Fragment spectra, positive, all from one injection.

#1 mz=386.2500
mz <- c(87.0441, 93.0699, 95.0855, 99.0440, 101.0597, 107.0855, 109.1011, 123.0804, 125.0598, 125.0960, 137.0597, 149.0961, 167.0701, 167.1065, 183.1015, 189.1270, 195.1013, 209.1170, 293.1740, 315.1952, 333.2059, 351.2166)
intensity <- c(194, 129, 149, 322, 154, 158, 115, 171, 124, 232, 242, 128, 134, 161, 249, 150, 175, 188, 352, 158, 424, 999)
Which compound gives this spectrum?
Low-mass fragments fit 149.0961 C10H13O+, 125.0960 C8H13O+, 125.0598 C7H9O2+, 123.0804 C8H11O+, 109.1011 C8H13+, 107.0855 C8H11+, 101.0597 C5H9O2+, 99.0440 C5H7O2+, 95.0855 C7H11+, 93.0699 C7H9+, 87.0441 C4H7O2+. RT 3.0 min.

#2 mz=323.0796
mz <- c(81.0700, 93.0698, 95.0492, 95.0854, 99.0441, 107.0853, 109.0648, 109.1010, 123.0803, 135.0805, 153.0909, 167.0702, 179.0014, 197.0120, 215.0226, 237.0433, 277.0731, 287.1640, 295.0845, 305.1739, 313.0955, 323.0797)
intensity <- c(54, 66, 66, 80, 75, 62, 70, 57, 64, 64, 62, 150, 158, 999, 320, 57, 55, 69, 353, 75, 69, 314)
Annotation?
Likely metal adduct ion. A better scan would help confirm this. (p = 0.68). RT 3.1 min.

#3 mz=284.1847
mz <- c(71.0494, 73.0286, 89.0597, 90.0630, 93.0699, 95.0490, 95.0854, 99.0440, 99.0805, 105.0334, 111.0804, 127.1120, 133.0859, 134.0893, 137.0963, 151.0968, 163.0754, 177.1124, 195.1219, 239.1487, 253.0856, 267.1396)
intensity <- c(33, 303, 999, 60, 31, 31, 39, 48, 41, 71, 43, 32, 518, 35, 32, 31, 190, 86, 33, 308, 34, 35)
assignment <- c(NA, "C3H5O2+", NA, NA, NA, NA, NA, "C5H7O2+ (loss of C10H19NO2)", "C6H11O+ (loss of C9H15NO3)", "C7H5O+ (loss of C8H21NO3)", "C7H11O+ (loss of C8H15NO3)", NA, NA, NA, NA, NA, NA, NA, NA, NA, NA, NA)
What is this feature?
Best ion formula, uncertain: C15H26NO4+. A better scan would help confirm this. (p = 0.87). RT 3.0 min.

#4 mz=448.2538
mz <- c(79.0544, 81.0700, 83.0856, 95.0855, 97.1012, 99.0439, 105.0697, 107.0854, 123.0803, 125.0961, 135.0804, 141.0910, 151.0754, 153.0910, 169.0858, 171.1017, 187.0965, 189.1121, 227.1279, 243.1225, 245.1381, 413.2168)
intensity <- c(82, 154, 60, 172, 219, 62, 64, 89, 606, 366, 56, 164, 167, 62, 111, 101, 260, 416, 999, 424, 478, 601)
assignment <- c("C6H7+", "C6H9+", "C6H11+", "C7H11+", "C7H13+", "C5H7O2+", "C8H9+", "C8H11+", "C8H11O+", "C8H13O+", "C9H11O+", "C8H13O2+", "C9H11O2+", "C9H13O2+", "C9H13O3+", "C9H15O3+", "C9H15O4+", "C9H17O4+", "C12H19O4+", "C12H19O5+", "C12H21O5+", "C21H33O8+ (loss of H2O + NH3)")
Which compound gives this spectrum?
Best ion formula, uncertain: C21H38NO9+. RT 3.0 min.

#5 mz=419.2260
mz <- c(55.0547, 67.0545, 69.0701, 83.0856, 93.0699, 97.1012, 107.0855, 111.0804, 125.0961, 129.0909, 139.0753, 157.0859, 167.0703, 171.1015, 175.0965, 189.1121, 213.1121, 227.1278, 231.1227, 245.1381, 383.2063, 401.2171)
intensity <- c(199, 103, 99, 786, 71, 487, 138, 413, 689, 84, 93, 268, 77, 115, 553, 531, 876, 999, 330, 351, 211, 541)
assignment <- c("C4H7+", "C5H7+", "C5H9+", "C6H11+", "C7H9+", "C7H13+", "C8H11+", "C7H11O+", "C8H13O+", "C7H13O2+", "C8H11O2+", "C8H13O3+", "C9H11O3+", "C9H15O3+", "C8H15O4+", "C9H17O4+", "C11H17O4+", "C12H19O4+ (loss of C8H16O5)", "C11H19O5+ (loss of C9H16O4)", "C12H21O5+ (loss of C8H14O4)", "C20H31O7+ (loss of 2 H2O)", "C20H33O8+ (loss of H2O)")
Which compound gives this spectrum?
Best ion formula, uncertain: C20H35O9+. RT 3.0 min.

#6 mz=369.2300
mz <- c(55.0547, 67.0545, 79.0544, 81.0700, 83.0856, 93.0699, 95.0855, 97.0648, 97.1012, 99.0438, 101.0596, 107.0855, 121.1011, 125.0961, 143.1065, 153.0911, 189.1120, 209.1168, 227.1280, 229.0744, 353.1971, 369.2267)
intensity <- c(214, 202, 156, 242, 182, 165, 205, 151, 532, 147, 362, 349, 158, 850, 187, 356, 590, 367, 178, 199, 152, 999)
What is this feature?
Low-mass fragments fit 143.1065 C8H15O2+, 125.0961 C8H13O+, 121.1011 C9H13+, 107.0855 C8H11+, 101.0596 C5H9O2+, 97.1012 C7H13+, 97.0648 C6H9O+, 95.0855 C7H11+, 93.0699 C7H9+, 83.0856 C6H11+, 81.0700 C6H9+, 79.0544 C6H7+, 67.0545 C5H7+, 55.0547 C4H7+. RT 3.1 min.

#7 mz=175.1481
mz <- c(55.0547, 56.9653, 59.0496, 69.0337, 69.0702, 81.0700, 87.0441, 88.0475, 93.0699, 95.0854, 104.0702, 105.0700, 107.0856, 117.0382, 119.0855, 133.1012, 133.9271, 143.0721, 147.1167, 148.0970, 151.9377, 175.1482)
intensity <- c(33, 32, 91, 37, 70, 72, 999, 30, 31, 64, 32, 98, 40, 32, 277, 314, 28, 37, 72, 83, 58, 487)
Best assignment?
Composition C13H19+; not identified further. RT 3.0 min.

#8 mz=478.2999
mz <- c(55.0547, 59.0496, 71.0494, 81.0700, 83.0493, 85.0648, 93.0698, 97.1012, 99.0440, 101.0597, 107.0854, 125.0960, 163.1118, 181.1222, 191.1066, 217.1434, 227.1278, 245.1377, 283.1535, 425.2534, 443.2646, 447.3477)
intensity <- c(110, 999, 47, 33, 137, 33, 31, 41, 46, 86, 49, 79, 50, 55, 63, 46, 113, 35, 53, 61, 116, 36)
assignment <- c("C4H7+", "C3H7O+", "C4H7O+", NA, "C5H7O+", NA, NA, "C7H13+", "C5H7O2+", "C5H9O2+", "C8H11+", "C8H13O+", "C11H15O+", "C11H17O2+", "C12H15O2+", "C11H21O4+", "C12H19O4+", NA, NA, "C23H37O7+ (loss of 2 H2O + NH3)", "C23H39O8+ (loss of H2O + NH3)", NA)
Identity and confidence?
C23H44NO9+; most likely C23H40O9 as [M+NH4]+. No structure assigned. (p = 0.86). RT 3.2 min.

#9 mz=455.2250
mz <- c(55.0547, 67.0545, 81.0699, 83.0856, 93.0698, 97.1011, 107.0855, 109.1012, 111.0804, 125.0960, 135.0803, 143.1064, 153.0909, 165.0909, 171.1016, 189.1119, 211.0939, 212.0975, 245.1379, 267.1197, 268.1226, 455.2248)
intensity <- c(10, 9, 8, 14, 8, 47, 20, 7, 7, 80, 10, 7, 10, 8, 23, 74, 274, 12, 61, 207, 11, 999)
assignment <- c(NA, NA, NA, "C6H11+", NA, "C7H13+", "C8H11+", NA, NA, "C8H13O+", NA, NA, NA, NA, "C9H15O3+", "C9H17O4+", "C9H16NaO4+", NA, "C12H21O5+", "C12H20NaO5+ (loss of C9H16O4)", NA, "C21H36NaO9+ precursor")
Which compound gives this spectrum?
Best ion formula, uncertain: C21H36NaO9+. RT 3.2 min.

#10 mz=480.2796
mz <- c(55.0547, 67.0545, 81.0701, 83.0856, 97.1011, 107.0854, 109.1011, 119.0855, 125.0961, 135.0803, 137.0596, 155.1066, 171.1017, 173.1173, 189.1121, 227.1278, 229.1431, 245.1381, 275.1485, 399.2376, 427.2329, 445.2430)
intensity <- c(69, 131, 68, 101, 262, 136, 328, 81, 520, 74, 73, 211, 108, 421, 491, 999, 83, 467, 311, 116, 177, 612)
assignment <- c("C4H7+", "C5H7+", "C6H9+", "C6H11+", "C7H13+", "C8H11+", "C8H13+", "C9H11+", "C8H13O+", "C9H11O+", "C8H9O2+", "C9H15O2+", "C9H15O3+", "C9H17O3+", "C9H17O4+", "C12H19O4+", "C12H21O4+", "C12H21O5+", "C13H23O6+", "C21H35O7+ (loss of CH7NO3)", "C22H35O8+ (loss of 2 H2O + NH3)", "C22H37O9+ (loss of H2O + NH3)")
Which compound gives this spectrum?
Best ion formula, uncertain: C22H42NO10+. RT 3.0 min.

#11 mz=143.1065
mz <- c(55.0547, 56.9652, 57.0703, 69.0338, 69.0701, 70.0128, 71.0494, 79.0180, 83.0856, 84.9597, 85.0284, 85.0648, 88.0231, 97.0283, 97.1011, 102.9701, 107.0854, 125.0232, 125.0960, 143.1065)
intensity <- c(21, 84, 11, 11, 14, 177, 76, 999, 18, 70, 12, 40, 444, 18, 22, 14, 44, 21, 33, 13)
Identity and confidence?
C8H15O2+; most likely C8H14O2 as [M+H]+. No structure assigned. Much of the strong signal is not assigned to this ion. RT 3.1 min.

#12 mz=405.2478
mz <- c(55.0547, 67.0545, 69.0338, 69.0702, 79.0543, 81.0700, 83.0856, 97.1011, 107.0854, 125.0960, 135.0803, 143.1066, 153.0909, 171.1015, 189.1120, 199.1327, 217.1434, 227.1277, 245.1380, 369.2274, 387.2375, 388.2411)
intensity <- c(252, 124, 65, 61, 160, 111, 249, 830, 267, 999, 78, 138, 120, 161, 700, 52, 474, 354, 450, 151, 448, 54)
assignment <- c("C4H7+", "C5H7+", "C4H5O+", "C5H9+", "C6H7+", "C6H9+", "C6H11+", "C7H13+", "C8H11+", "C8H13O+", "C9H11O+", "C8H15O2+", "C9H13O2+", "C9H15O3+", "C9H17O4+", "C11H19O3+", "C11H21O4+ (loss of C9H16O4)", "C12H19O4+ (loss of C8H18O4)", "C12H21O5+ (loss of C8H16O3)", "C20H33O6+ (loss of 2 H2O)", "C20H35O7+ (loss of H2O)", NA)
What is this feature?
Best ion formula, uncertain: C20H37O8+. RT 3.1 min.

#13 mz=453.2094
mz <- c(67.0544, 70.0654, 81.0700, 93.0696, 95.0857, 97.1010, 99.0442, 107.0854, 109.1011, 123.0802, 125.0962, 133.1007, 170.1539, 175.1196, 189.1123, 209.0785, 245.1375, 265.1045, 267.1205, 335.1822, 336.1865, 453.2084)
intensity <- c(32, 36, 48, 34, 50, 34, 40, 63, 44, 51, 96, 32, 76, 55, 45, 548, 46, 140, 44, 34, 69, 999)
assignment <- c("C5H7+", NA, "C6H9+", "C7H9+", "C7H11+", "C7H13+", "C5H7O2+", "C8H11+", "C8H13+", "C8H11O+", "C8H13O+", "C10H13+", NA, NA, "C9H17O4+", "C9H14NaO4+", "C12H21O5+", "C12H18NaO5+ (loss of C9H16O4)", "C12H20NaO5+ (loss of C9H14O4)", "C17H28NaO5+ (loss of C4H6O4)", NA, "C21H34NaO9+ precursor")
Which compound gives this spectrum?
C21H34NaO9+; most likely C21H34O9 as [M+Na]+. No structure assigned. (p = 0.85). RT 3.0 min.

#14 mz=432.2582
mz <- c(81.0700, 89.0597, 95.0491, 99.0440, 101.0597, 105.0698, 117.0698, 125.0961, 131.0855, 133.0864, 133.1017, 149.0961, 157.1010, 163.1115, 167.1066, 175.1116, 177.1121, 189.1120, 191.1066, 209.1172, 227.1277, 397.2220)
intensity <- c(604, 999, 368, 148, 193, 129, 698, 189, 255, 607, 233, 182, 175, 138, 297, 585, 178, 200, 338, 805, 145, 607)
assignment <- c("C6H9+", "C4H9O2+", "C6H7O+", "C5H7O2+", "C5H9O2+", "C8H9+", "C9H9+", "C8H13O+", "C10H11+", "C6H13O3+", "C10H13+", "C10H13O+", "C12H13+", "C11H15O+", "C10H15O2+", "C12H15O+", "C8H17O4+", "C9H17O4+", "C12H15O2+", "C12H17O3+", "C12H19O4+", "C21H33O7+ (loss of H2O + NH3)")
What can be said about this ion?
C21H38NO8+; most likely C21H34O8 as [M+NH4]+. No structure assigned. A better scan would help confirm this. (p = 0.92). RT 3.1 min.

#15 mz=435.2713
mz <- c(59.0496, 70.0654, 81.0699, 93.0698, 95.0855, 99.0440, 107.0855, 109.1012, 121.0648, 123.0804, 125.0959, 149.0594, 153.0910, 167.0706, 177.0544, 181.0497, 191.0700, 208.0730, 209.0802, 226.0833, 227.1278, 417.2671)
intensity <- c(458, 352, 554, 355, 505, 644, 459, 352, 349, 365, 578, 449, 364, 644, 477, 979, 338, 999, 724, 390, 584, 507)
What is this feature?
Low-mass fragments fit 123.0804 C8H11O+, 121.0648 C8H9O+, 109.1012 C8H13+, 107.0855 C8H11+, 99.0440 C5H7O2+, 95.0855 C7H11+, 93.0698 C7H9+, 81.0699 C6H9+, 70.0654 C4H8N+, 59.0496 C3H7O+. Often a marker: 70.0654 (proline immonium); isomers are possible. RT 3.1 min.

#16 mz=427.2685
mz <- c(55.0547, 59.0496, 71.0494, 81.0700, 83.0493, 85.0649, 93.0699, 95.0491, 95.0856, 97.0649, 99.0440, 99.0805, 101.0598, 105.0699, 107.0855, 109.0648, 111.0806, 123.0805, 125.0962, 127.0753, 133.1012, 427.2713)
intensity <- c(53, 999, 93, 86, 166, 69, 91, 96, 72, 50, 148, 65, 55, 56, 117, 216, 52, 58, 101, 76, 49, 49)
assignment <- c("C4H7+", "C3H7O+", "C4H7O+", "C6H9+", "C5H7O+", "C5H9O+", "C7H9+", "C6H7O+", "C7H11+", "C6H9O+", "C5H7O2+", "C6H11O+", "C5H9O2+", "C8H9+", "C8H11+", "C7H9O+", "C7H11O+", "C8H11O+", "C8H13O+", "C7H11O2+", "C10H13+", "C23H39O7+ precursor")
What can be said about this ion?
Best ion formula, uncertain: C23H39O7+. This ion alone may not settle the call. (p = 0.73). RT 3.0 min.

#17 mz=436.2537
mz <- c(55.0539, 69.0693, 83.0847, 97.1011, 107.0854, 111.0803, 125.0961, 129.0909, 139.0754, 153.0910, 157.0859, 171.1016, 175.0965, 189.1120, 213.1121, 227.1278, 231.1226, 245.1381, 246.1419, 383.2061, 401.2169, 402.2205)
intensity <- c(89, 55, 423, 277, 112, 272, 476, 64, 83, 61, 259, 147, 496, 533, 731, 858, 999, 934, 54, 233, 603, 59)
assignment <- c("C4H7+", "C5H9+", "C6H11+", "C7H13+", "C8H11+", "C7H11O+", "C8H13O+", "C7H13O2+", "C8H11O2+", "C9H13O2+", "C8H13O3+", "C9H15O3+", "C8H15O4+", "C9H17O4+", "C11H17O4+", "C12H19O4+", "C11H19O5+", "C12H21O5+ (loss of C8H17NO4)", NA, "C20H31O7+ (loss of 2 H2O + NH3)", "C20H33O8+ (loss of H2O + NH3)", NA)
Identity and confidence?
Best ion formula, uncertain: C20H38NO9+. RT 3.0 min.

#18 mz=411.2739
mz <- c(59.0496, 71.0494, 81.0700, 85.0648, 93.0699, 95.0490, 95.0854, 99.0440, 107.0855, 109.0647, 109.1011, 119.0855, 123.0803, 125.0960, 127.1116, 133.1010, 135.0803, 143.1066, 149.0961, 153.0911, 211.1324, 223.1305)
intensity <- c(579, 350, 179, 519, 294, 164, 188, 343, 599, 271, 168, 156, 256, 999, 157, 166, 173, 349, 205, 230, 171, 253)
assignment <- c("C3H7O+", "C4H7O+", "C6H9+", "C5H9O+", "C7H9+", "C6H7O+", "C7H11+", "C5H7O2+", "C8H11+", "C7H9O+", "C8H13+", "C9H11+", "C8H11O+", "C8H13O+", "C8H15O+", "C10H13+", "C9H11O+", "C8H15O2+", "C10H13O+", "C9H13O2+", "C12H19O3+", NA)
What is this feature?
C23H39O6+; most likely C23H38O6 as [M+H]+. No structure assigned. (p = 0.90). RT 3.0 min.

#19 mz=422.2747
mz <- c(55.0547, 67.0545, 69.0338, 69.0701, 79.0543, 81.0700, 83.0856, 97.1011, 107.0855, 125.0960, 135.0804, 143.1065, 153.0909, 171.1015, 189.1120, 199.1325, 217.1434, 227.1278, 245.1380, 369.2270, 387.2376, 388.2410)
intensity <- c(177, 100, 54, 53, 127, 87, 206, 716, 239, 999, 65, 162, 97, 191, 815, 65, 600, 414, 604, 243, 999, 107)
assignment <- c("C4H7+", "C5H7+", "C4H5O+", "C5H9+", "C6H7+", "C6H9+", "C6H11+", "C7H13+", "C8H11+", "C8H13O+", "C9H11O+", "C8H15O2+", "C9H13O2+", "C9H15O3+", "C9H17O4+", "C11H19O3+", "C11H21O4+", "C12H19O4+ (loss of C8H21NO4)", "C12H21O5+ (loss of C8H19NO3)", "C20H33O6+ (loss of 2 H2O + NH3)", "C20H35O7+ (loss of H2O + NH3)", NA)
Which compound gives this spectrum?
Best ion formula, uncertain: C20H40NO8+. RT 3.1 min.

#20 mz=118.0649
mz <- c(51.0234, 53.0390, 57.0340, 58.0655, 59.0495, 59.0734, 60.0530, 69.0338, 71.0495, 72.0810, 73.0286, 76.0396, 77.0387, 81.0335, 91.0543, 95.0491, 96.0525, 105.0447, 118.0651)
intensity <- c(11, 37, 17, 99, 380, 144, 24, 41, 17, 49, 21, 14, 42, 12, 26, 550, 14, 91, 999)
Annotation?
Composition C8H8N+; not identified further. A better scan would help confirm this. RT 3.0 min.

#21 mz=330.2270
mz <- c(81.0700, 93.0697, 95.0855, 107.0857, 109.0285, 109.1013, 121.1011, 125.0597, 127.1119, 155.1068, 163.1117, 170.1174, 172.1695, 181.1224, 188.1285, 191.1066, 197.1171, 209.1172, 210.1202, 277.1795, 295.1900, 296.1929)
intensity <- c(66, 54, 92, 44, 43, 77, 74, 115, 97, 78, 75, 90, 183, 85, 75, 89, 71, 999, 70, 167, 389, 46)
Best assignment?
C17H32NO5+; most likely C17H28O5 as [M+NH4]+. No structure assigned. Much of the strong signal is not assigned to this ion. RT 3.0 min.

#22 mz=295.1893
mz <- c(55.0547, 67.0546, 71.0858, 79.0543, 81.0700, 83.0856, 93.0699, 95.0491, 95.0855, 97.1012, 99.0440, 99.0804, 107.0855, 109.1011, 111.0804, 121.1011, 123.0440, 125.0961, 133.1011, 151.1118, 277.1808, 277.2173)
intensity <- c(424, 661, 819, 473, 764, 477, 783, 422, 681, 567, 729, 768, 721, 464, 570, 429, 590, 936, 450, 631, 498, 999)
assignment <- c("C4H7+", "C5H7+", "C5H11+", "C6H7+", "C6H9+", "C6H11+", "C7H9+", "C6H7O+", "C7H11+", "C7H13+ (loss of C10H14O4)", "C5H7O2+ (loss of C12H20O2)", "C6H11O+ (loss of C11H16O3)", "C8H11+ (loss of C9H16O4)", "C8H13+ (loss of C9H14O4)", "C7H11O+ (loss of C10H16O3)", "C9H13+ (loss of C8H14O4)", "C7H7O2+ (loss of C10H20O2)", "C8H13O+ (loss of C9H14O3)", "C10H13+ (loss of C7H14O4)", "C10H15O+ (loss of C7H12O3)", "C17H25O3+ (loss of H2O)", NA)
Best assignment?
Best ion formula, uncertain: C17H27O4+. (p = 0.73). RT 3.0 min.

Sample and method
Source given for the study: environmental samples
Instrument: Q Exactive
Preparation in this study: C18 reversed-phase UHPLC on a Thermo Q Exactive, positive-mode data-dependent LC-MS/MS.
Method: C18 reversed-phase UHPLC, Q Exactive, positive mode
Dataset: EMP 500 Metabolomics
Keywords: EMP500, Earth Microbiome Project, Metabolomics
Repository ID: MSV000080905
